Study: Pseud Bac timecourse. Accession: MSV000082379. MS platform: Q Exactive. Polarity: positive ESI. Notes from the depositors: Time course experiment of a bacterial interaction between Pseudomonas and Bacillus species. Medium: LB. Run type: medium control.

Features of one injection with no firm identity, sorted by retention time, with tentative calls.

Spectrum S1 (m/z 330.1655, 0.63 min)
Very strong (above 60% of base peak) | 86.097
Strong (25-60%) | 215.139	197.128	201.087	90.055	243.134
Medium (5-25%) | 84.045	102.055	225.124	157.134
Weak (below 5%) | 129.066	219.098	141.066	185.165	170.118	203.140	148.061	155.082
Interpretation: Best ion formula, uncertain: C14H24N3O6+.
Peaks: 84.045 = C4H6NO+; 86.097 = C5H12N+; 90.055 = C3H8NO2+; 102.055 = C4H8NO2+; 129.066 = C5H9N2O2+; 141.066 = C6H9N2O2+; 157.134 = C8H17N2O+; 197.128 = C10H17N2O2+; 201.087 = C8H13N2O4+; 215.139 = C10H19N2O3+; 219.098 = C8H15N2O5+; 225.124 = C11H17N2O3+; 243.134 = C11H19N2O4+ (loss of C3H5NO2)

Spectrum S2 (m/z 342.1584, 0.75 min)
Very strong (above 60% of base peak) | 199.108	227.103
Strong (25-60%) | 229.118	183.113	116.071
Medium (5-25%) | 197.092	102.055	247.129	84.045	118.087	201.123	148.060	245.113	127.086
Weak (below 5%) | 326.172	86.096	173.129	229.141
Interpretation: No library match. No confident formula. By mass alone: 118.087 C5H12NO2+, 116.071 C5H10NO2+, 102.055 C4H8NO2+, 84.045 C4H6NO+.

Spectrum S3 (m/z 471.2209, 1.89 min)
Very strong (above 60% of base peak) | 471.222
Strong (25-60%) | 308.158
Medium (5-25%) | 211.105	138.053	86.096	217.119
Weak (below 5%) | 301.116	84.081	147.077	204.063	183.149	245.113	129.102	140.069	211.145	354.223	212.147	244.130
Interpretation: Best ion formula, uncertain: C22H32N4NaO6+.
Peaks: 84.081 = C5H10N+; 86.096 = C5H12N+; 129.102 = C6H13N2O+; 138.053 = C5H9NNaO2+; 147.077 = C5H11N2O3+; 183.149 = C10H19N2O+; 204.063 = C9H11NNaO3+; 211.105 = C8H16N2NaO3+; 245.113 = C10H17N2O5+; 301.116 = C14H18N2NaO4+; 308.158 = C13H23N3NaO4+; 471.222 = C22H32N4NaO6+ precursor

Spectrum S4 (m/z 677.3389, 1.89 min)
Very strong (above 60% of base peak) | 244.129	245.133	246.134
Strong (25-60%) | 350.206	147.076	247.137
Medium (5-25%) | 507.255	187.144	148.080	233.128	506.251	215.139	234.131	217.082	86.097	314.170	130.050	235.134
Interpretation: C28H49N6O13+; most likely C28H48N6O13 as [M+H]+. No structure assigned. A better scan would help confirm this.
Peaks: 86.097 = C5H12N+; 130.050 = C5H8NO3+; 147.076 = C5H11N2O3+; 187.144 = C9H19N2O2+; 215.139 = C10H19N2O3+; 233.128 = C13H17N2O2+; 235.134 = C14H19O3+; 244.129 = C10H18N3O4+; 245.133 = C19H17+; 314.170 = C14H24N3O5+; 506.251 = C25H36N3O8+; 507.255 = C22H39N2O11+

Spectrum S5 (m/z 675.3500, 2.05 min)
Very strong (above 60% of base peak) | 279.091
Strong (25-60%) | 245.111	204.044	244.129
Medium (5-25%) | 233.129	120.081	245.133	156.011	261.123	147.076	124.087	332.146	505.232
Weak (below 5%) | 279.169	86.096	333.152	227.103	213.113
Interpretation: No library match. No confident formula. By mass alone: 147.076 C5H11N2O3+, 124.087 C6H10N3+, 120.081 C8H10N+.

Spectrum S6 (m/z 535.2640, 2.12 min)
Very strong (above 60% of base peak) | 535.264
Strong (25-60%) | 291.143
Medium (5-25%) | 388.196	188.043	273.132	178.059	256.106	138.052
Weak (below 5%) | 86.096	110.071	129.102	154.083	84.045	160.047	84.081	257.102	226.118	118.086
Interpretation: [M+Na]+ of C26H36N6O5; a weak lead is Angiotensin I/II (5-8), CCC(C)C(N)C(=O)NC(Cc1cnc[nH]1)C(=O)N1CCCC1C(=O)NC(Cc1ccccc1)C(=O)O or something close to it.
Structure candidates for C26H36N6O5 [M+Na]+, most likely first: Angiotensin I/II (5-8), CCC(C)C(N)C(=O)NC(Cc1cnc[nH]1)C(=O)N1CCCC1C(=O)NC(Cc1ccccc1)C(=O)O, p=0.18; CC(C)CC(N)C(=O)NC(Cc1cnc[nH]1)C(=O)N1CCCC1C(=O)NC(Cc1ccccc1)C(=O)O (in silico), p=0.05; none of these, p=0.77
Peaks: 84.045 = C4H6NO+; 86.096 = C5H12N+; 110.071 = C5H8N3+; 129.102 = C6H13N2O+; 138.052 = C5H9NNaO2+; 154.083 = C6H13NNaO2+; 178.059 = C6H9N3NaO2+; 188.043 = C7H7N3NaO2+; 256.106 = C12H15N3NaO2+; 388.196 = C17H27N5NaO4+; 535.264 = C26H36N6NaO5+ precursor

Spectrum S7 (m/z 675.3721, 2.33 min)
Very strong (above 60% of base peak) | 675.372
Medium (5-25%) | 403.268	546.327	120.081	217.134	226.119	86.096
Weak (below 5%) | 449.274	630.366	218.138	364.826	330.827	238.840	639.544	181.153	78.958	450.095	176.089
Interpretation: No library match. No confident formula. Precursor loses C5H7NO3 to 546.327. By mass alone: 120.081 C8H10N+, 86.096 C5H12N+. Often a marker: 120.081 (phenylalanine immonium), 86.096 (leucine or isoleucine immonium); isomers are possible.

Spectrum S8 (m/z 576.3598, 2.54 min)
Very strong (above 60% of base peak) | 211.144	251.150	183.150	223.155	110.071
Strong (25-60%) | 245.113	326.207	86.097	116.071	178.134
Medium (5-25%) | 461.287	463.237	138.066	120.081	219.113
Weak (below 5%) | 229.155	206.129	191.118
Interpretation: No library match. No confident formula. By mass alone: 138.066 C6H8N3O+, 120.081 C8H10N+, 116.071 C5H10NO2+, 86.097 C5H12N+. Often a marker: 86.097 (leucine or isoleucine immonium); isomers are possible.

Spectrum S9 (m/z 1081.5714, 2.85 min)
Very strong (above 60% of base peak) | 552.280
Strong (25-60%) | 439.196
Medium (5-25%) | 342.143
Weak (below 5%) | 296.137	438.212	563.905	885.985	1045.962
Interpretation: Best ion formula, uncertain: C54H78N10NaO12+. Much of the strong signal is not assigned to this ion.

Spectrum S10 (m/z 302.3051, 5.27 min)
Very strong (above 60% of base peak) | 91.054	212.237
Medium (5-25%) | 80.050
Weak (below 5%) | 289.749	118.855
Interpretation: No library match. Formula candidates: C18H40NO2+ (86% of fragment height). By mass alone: 91.054 C7H7+, 80.050 C5H6N+. Often a marker: 91.054 (benzyl or tropylium); isomers are possible.

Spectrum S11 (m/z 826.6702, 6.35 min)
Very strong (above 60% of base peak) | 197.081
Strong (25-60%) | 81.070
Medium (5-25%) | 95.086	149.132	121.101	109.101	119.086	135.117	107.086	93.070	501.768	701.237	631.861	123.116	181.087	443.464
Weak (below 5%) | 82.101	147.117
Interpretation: Best ion formula, uncertain: C55H88NO4+.
Structure candidates for C55H84O4 [M+NH4]+, most likely first: CCC(C)=CCCC(C)=CCCC(C)=CCCC(C)=CCCC(C)=CCCC(C)=CCCC(C)=CCCC(C)=CCCC1(C)C=Cc2c(C)c(O)c(OC)c(OC)c2O1, p=0.08; C=CC(C)=CCCC(C)=CCCC(C)=CCCC(C)=CCCC(C)=CCCC(C)=CCCC(C)=CCCC(C)=CCCC(C)=CCc1c(C)c(O)c(OC)c(OC)c1O (in silico), p=0.07; none of these, p=0.85
Peaks: 81.070 = C6H9+; 93.070 = C7H9+; 95.086 = C7H11+; 107.086 = C8H11+; 109.101 = C8H13+; 119.086 = C9H11+; 121.101 = C9H13+; 123.116 = C9H15+; 135.117 = C10H15+; 147.117 = C11H15+; 149.132 = C11H17+; 181.087 = C10H13O3+; 197.081 = C10H13O4+

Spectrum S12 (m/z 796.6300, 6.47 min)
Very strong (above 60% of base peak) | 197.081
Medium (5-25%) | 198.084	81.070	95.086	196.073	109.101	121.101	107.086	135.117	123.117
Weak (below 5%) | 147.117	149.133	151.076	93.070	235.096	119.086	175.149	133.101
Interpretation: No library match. No confident formula. By mass alone: 135.117 C10H15+, 123.117 C9H15+, 121.101 C9H13+, 109.101 C8H13+, 107.086 C8H11+, 95.086 C7H11+, 81.070 C6H9+.

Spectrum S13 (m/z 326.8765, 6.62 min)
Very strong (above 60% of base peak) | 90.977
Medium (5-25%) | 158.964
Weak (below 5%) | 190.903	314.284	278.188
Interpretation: Reads as salt cluster ion (C2H6O6Cl2Na4K+).

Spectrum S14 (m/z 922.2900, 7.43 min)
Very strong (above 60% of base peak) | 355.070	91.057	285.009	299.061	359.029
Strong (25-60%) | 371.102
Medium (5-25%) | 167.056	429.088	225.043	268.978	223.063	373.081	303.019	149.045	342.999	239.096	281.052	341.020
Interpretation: Likely siloxane background ion.

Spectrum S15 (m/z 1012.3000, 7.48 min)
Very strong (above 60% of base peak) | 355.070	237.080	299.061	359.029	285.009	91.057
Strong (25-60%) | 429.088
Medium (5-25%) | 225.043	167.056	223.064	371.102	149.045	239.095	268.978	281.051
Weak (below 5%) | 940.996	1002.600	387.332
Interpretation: Likely siloxane background ion.

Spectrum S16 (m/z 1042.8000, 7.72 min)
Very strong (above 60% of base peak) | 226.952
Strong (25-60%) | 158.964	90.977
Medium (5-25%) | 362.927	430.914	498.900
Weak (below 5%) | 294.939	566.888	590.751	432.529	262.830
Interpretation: Reads as salt cluster ion (C15H11O26F6Na14+).

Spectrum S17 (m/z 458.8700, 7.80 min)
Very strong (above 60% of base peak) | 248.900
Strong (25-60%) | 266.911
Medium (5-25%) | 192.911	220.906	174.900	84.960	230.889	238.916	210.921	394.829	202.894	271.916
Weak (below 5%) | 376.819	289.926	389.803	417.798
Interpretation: Likely inorganic or metal-containing ion.
